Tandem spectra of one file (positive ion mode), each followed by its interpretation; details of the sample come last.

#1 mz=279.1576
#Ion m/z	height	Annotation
95.085	4048	C7H11+
107.085	1848	C8H11+
109.101	3415	C8H13+
119.084	2118	C9H11+
121.100	3503	C9H13+
123.079	2106	C8H11O+
135.079	1935	C9H11O+
137.095	2354	C9H13O+
137.131	1872
149.022	10000	C8H5O3+
165.070	2694	C13H9+
177.128	1837
261.146	1961	C16H21O3+ (H2O lost)
279.154	6474
Result: Likely formula C16H22O4 ([M+H]+, ion C16H23O4+). Elutes at 17 s.
Ranked candidates for C16H22O4 [M+H]+: Dibutyl phthalate, CCCCOC(=O)c1ccccc1C(=O)OCCCC 15%; something else 85%

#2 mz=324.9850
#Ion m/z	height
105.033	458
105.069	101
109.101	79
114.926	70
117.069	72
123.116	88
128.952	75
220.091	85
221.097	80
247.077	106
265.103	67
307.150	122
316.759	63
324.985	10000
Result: Small ions: 123.116 C9H15+, 117.069 C9H9+, 109.101 C8H13+, 105.069 C8H9+. Elutes at 53 s.

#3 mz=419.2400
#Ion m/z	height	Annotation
91.053	815	C7H7+
94.077	599
106.889	529
117.069	10000	C9H9+
149.023	1165	C8H5O3+
197.077	818
237.861	493
336.896	526
419.241	881	C24H35O6+ precursor
Result: Best ion formula, uncertain: C24H35O6+. Elutes at 61 s.

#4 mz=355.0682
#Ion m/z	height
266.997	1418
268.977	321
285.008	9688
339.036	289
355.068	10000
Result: Reads as siloxane background ion. Elutes at 76 s.

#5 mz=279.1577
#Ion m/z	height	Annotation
95.085	3096	C7H11+
109.064	2479	C7H9O+
109.100	1977	C8H13+
121.100	2013	C9H13+
123.079	2019	C8H11O+
149.023	10000	C8H5O3+
149.096	1609	C10H13O+
165.068	2606	C13H9+
243.212	1982
252.923	2780
261.145	1933
261.181	2173
261.220	3960
279.157	8987	C16H23O4+ precursor
Result: Likely formula C16H22O4 ([M+H]+, ion C16H23O4+). Class: Benzene and substituted derivatives. Elutes at 86 s.

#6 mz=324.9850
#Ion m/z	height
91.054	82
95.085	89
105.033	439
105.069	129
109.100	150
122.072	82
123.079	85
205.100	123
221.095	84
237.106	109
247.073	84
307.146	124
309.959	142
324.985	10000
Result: Small ions: 109.100 C8H13+, 105.069 C8H9+, 95.085 C7H11+, 91.054 C7H7+. Often a marker: 91.054 (benzyl or tropylium); isomers are possible. Elutes at 121 s.

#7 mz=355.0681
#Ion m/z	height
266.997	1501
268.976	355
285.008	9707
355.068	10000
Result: Reads as siloxane background ion. Elutes at 139 s.

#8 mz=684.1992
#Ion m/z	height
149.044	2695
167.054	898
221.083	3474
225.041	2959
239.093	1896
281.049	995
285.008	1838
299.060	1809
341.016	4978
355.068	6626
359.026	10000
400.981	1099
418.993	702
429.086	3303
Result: Reads as siloxane background ion. Elutes at 142 s.

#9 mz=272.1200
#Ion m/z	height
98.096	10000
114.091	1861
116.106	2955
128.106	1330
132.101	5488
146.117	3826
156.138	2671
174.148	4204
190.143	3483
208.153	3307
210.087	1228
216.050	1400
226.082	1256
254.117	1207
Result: No confident match or formula. Elutes at 164 s.

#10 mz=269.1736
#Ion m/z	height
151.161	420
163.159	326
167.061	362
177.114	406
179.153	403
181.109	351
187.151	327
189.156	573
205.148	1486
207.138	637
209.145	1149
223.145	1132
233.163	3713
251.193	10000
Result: Composition C15H25O4+; not identified further. A better scan would help confirm this. Much of the strong signal is not assigned to this ion. Elutes at 167 s.

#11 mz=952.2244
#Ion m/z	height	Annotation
149.022	6211	C8H5O3+
193.048	10000	C10H9O4+
341.063	1145	C18H13O7+
359.073	827	C18H15O8+
385.089	4729	C20H17O8+
533.105	431	C28H21O11+
577.130	2124	C30H25O12+
Result: Likely formula C48H38O20 ([M+NH4]+, ion C48H42NO20+). Elutes at 168 s.
Ranked candidates for C48H38O20 [M+NH4]+: O=C(O)c1ccc(C(=O)OCCOC(=O)c2ccc(C(=O)OCCOC(=O)c3ccc(C(=O)OCCOC(=O)c4ccc(C(=O)OCCOC(=O)c5ccc(C(=O)O)cc5)cc4)cc3)cc2)cc1 (in silico) 14%; O=C(O)c1ccccc1C(=O)OCCOC(=O)c1ccccc1C(=O)OCCOC(=O)c1ccccc1C(=O)OCCOC(=O)c1ccccc1C(=O)OCCOC(=O)c1ccccc1C(=O)O (in silico) 5%; something else 81%

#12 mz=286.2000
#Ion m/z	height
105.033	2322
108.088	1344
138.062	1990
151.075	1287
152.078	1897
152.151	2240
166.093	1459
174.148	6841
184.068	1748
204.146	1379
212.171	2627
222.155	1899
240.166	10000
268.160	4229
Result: No annotation. Elutes at 171 s.

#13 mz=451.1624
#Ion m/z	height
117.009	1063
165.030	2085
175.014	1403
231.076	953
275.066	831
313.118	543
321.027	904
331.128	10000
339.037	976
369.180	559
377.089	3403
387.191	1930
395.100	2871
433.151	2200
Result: Mass differences fit H2O to 433.151, C4H8 to 395.100. Ranked ion formulas (unconfirmed): C19H33O8P2+ (score 0.64, explains 100%). Top candidate: [M+H]+ of C19H32O8P2. If C19H33O8P2+: peaks explained: 433.151 C19H31O7P2+, 395.100 C15H25O8P2+, 377.089 C15H23O7P2+, 369.180 C19H30O5P+, 339.037 C11H17O8P2+, 321.027 C11H15O7P2+, 313.118 C15H22O5P+, 231.076 C10H16O4P+, 175.014 C6H8O4P+, 165.030 C5H10O4P+. Elutes at 172 s.

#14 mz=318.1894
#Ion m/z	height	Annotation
95.085	673	C7H11+
97.064	4258	C6H9O+
99.044	10000	C5H7O2+
101.059	1284	C5H9O2+
109.064	548	C7H9O+
113.059	784	C6H9O2+
115.075	3484	C6H11O2+
123.080	626	C8H11O+
137.095	412	C9H13O+
145.048	441	C6H9O4+
157.085	4099	C8H13O3+
169.085	544	C9H13O3+
300.158	419
318.186	657	C15H28NO6+ precursor
Result: Likely formula C15H24O6 ([M+NH4]+, ion C15H28NO6+). Elutes at 178 s.

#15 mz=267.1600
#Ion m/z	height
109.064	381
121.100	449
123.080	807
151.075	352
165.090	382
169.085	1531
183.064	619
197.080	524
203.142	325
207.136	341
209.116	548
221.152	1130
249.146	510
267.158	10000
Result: Small ions: 121.100 C9H13+. Elutes at 181 s.

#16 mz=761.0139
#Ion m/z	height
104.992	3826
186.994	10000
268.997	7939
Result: Likely salt cluster ion: C18H27O18Na10+. Elutes at 189 s.

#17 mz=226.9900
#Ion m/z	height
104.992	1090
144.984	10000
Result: Likely salt cluster ion: C4H7O5Na4+. Elutes at 196 s.

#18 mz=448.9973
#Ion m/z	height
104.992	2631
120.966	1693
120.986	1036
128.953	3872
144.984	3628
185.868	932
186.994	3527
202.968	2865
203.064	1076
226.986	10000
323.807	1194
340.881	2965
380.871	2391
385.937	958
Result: Reads as inorganic or metal-containing ion. Elutes at 197 s.

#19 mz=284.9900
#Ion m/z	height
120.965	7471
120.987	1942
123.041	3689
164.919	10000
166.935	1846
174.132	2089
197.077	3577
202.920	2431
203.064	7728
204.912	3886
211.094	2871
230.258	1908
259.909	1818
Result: Reads as inorganic or metal-containing ion. Elutes at 199 s.

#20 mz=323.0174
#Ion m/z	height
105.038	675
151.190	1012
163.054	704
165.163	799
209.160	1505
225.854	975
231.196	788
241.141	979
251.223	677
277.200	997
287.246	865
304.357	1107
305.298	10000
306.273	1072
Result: Not annotated. Elutes at 213 s.

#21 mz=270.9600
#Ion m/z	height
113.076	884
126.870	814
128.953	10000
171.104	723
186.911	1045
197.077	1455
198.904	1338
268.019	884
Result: Reads as inorganic or metal-containing ion. Elutes at 213 s.

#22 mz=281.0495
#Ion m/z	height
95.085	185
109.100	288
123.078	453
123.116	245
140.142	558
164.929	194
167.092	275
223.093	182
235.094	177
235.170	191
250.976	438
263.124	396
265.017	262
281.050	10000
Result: Not annotated. Elutes at 222 s.

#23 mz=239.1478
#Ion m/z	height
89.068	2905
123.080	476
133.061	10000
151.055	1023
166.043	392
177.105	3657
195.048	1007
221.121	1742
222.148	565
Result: Best ion formula, uncertain: C10H23O6+. A better scan would help confirm this. Much of the strong signal is not assigned to this ion. Elutes at 225 s.

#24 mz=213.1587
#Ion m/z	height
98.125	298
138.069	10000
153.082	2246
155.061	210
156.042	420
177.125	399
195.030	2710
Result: Best ion formula, uncertain: C11H21N2O2+. A better scan would help confirm this. Elutes at 239 s.

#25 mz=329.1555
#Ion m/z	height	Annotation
98.984	471
123.041	1747	C5H8NaO2+
125.020	364	C4H6NaO3+
137.056	2230	C6H10NaO2+
138.064	565
181.082	1694	C8H14NaO3+
183.062	2159	C7H12NaO4+
195.098	862	C9H16NaO3+
197.077	2542	C8H14NaO4+
209.095	1188
237.108	223	C11H18NaO4+ (C3H8O3 lost)
239.088	232	C10H16NaO5+ (C4H10O2 lost)
255.119	5288	C11H20NaO5+ (C3H6O2 lost)
329.155	10000	C14H26NaO7+ precursor
Result: Likely formula C14H26O7 ([M+Na]+, ion C14H26NaO7+). A better scan would help confirm this. Elutes at 239 s.

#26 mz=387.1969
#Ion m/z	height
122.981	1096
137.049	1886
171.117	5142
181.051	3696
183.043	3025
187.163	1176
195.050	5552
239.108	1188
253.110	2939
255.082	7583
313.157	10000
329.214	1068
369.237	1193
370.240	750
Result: Best ion formula, uncertain: C17H32NaO8+. A better scan would help confirm this. Elutes at 251 s.

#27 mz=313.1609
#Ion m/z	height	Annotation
95.046	276
123.041	1649	C5H8NaO2+
133.085	214
137.057	337
138.064	1063
140.143	757
181.083	10000	C8H14NaO3+
183.062	3804	C7H12NaO4+
195.098	1004	C9H16NaO3+
239.125	298
255.119	1110	C11H20NaO5+ (C3H6O lost)
283.114	304
313.160	6191	C14H26NaO6+ precursor
Result: Likely formula C14H26O6 ([M+Na]+, ion C14H26NaO6+). Elutes at 251 s.

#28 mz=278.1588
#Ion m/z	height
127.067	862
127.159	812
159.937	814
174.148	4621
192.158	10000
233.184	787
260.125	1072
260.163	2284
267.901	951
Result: Mass differences fit C3H2O3 to 192.158. Ranked ion formulas (unconfirmed): C12H24NO6+ (score 0.33, explains 51%). Elutes at 257 s.

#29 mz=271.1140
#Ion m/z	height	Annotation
113.059	2811	C6H9O2+
123.041	2789	C5H8NaO2+
123.116	1704	C9H15+
137.056	1728	C6H10NaO2+
139.072	3818	C6H12NaO2+
140.142	2225
153.090	2142	C9H13O2+
156.137	6130
169.085	2814	C9H13O3+
183.062	2295	C7H12NaO4+ (C4H8O2 lost)
197.078	10000	C8H14NaO4+ (C3H6O2 lost)
197.114	6190	C9H18NaO3+ (C2H2O3 lost)
225.147	2145
271.113	9804	C11H20NaO6+ precursor
Result: Best ion formula, uncertain: C11H20NaO6+. This spectrum alone may not be enough to confirm it. Elutes at 272 s.

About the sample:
Sample origin: Homo sapiens
MS platform: LTQ Orbitrap Velos
Study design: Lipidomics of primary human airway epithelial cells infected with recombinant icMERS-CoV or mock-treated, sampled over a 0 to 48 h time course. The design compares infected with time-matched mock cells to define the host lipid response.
This injection: method: lipidomics, positive mode, LC-MS/MS, LTQ Orbitrap Velos; extract: MPLEx chloroform/methanol, lipid phase; time: 48 h; material: primary human airway epithelial cells; treatment: icMERS-CoV infection
Data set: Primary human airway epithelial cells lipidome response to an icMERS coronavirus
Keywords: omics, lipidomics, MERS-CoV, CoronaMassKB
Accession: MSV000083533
